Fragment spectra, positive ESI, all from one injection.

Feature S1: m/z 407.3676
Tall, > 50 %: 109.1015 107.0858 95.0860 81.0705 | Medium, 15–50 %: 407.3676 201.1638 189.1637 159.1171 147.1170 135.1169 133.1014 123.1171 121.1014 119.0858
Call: Fragments with one fitting formula: 159.1171 C12H15+, 147.1170 C11H15+, 135.1169 C10H15+, 133.1014 C10H13+, 123.1171 C9H15+, 121.1014 C9H13+, 119.0858 C9H11+, 109.1015 C8H13+, 107.0858 C8H11+, 95.0860 C7H11+, 81.0705 C6H9+. Observed at 7.8 min.

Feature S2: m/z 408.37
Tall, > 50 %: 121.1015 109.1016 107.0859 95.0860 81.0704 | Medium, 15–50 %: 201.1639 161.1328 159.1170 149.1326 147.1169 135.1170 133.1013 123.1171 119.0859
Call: Ion formula probably C30H47+. What was isolated is the M+1 isotope of that ion. Estimated probability 0.84. Observed at 7.8 min.

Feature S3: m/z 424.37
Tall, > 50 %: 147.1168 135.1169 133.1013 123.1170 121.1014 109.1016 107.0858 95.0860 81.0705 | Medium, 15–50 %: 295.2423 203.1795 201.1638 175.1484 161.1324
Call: Fragments with one fitting formula: 161.1324 C12H17+, 147.1168 C11H15+, 135.1169 C10H15+, 133.1013 C10H13+, 123.1170 C9H15+, 121.1014 C9H13+, 109.1016 C8H13+, 107.0858 C8H11+, 95.0860 C7H11+, 81.0705 C6H9+. Observed at 7.8 min.

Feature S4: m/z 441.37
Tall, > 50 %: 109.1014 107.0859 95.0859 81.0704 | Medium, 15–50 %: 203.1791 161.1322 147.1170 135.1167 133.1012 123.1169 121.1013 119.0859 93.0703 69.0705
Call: Fragments with one fitting formula: 161.1322 C12H17+, 147.1170 C11H15+, 135.1167 C10H15+, 133.1012 C10H13+, 123.1169 C9H15+, 121.1013 C9H13+, 119.0859 C9H11+, 109.1014 C8H13+, 107.0859 C8H11+, 95.0859 C7H11+, 93.0703 C7H9+, 81.0704 C6H9+, 69.0705 C5H9+. Observed at 7.8 min.

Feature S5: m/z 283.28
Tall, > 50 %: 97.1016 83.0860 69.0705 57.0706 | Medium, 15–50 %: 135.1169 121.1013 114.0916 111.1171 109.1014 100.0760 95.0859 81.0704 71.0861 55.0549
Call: Fragments with one fitting formula: 83.0860 C6H11+, 81.0704 C6H9+, 71.0861 C5H11+, 69.0705 C5H9+. Observed at 7.8 min.

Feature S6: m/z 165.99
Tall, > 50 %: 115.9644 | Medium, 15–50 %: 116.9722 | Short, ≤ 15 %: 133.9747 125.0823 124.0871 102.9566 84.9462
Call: Reads as inorganic or metal-containing ion. Estimated probability 0.80. Observed at 7.8 min.

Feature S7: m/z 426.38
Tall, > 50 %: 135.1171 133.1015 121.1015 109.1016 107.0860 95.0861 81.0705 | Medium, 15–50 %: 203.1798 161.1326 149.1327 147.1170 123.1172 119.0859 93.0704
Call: Ion formula probably C30H49O+. What was isolated is the M+1 isotope of that ion. Estimated probability 0.59. Observed at 7.8 min.

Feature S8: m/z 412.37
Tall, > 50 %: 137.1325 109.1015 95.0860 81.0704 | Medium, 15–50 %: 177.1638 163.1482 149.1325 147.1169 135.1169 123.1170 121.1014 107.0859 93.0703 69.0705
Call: Fragments with one fitting formula: 163.1482 C12H19+, 149.1325 C11H17+, 147.1169 C11H15+, 137.1325 C10H17+, 135.1169 C10H15+, 123.1170 C9H15+, 121.1014 C9H13+, 109.1015 C8H13+, 107.0859 C8H11+, 95.0860 C7H11+, 93.0703 C7H9+, 81.0704 C6H9+, 69.0705 C5H9+. Observed at 7.8 min.

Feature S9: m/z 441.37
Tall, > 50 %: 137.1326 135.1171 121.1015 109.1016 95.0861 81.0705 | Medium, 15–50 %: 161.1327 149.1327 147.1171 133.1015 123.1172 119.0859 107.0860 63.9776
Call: Fragments with one fitting formula: 161.1327 C12H17+, 149.1327 C11H17+, 147.1171 C11H15+, 137.1326 C10H17+, 135.1171 C10H15+, 133.1015 C10H13+, 123.1172 C9H15+, 121.1015 C9H13+, 119.0859 C9H11+, 109.1016 C8H13+, 107.0860 C8H11+, 95.0861 C7H11+, 81.0705 C6H9+. Observed at 7.8 min.

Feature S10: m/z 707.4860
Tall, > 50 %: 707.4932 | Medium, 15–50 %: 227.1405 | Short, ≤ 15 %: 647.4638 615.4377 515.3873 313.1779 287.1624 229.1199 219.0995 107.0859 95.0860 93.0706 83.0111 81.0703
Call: Fragments with one fitting formula: 107.0859 C8H11+, 95.0860 C7H11+, 93.0706 C7H9+, 81.0703 C6H9+. Observed at 7.9 min.

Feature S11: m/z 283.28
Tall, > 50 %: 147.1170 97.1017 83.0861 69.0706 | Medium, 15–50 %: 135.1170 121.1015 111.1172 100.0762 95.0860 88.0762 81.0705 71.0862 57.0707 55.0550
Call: Fragments with one fitting formula: 83.0861 C6H11+, 81.0705 C6H9+, 71.0862 C5H11+, 69.0706 C5H9+. Observed at 7.9 min.

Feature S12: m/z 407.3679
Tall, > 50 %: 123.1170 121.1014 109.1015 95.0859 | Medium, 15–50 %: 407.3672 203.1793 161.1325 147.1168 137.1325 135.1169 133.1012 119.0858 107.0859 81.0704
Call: Fragments with one fitting formula: 161.1325 C12H17+, 147.1168 C11H15+, 137.1325 C10H17+, 135.1169 C10H15+, 133.1012 C10H13+, 123.1170 C9H15+, 121.1014 C9H13+, 119.0858 C9H11+, 109.1015 C8H13+, 107.0859 C8H11+, 95.0859 C7H11+, 81.0704 C6H9+. Observed at 7.9 min.

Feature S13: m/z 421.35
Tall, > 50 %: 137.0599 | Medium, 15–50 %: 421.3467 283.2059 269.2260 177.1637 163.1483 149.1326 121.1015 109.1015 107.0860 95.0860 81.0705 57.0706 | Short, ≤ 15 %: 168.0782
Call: Fragments with one fitting formula: 163.1483 C12H19+, 149.1326 C11H17+, 121.1015 C9H13+, 109.1015 C8H13+, 107.0860 C8H11+, 95.0860 C7H11+, 81.0705 C6H9+. Observed at 7.9 min.

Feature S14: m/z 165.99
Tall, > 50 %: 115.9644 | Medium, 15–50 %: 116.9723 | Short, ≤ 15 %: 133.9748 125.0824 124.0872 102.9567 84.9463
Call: Reads as inorganic or metal-containing ion. Estimated probability 0.80. Observed at 7.9 min.

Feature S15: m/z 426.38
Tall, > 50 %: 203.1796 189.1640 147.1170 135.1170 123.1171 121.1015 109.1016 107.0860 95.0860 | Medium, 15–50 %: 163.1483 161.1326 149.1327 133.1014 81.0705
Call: Ion formula probably C30H49O+. What was isolated is the M+1 isotope of that ion. Estimated probability 0.62. Observed at 7.9 min.

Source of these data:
Sample origin: Euphorbiaceae
MS platform: Q-Exactive Plus
Preparation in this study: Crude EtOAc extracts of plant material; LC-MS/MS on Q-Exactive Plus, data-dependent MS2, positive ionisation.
Material: plant crude extract
Setting: New Caledonia
Method: Q-Exactive Plus, ddMS2, positive mode
Extract: ethyl acetate
Project: New Caledonian Euphorbiaceae part2
Accession: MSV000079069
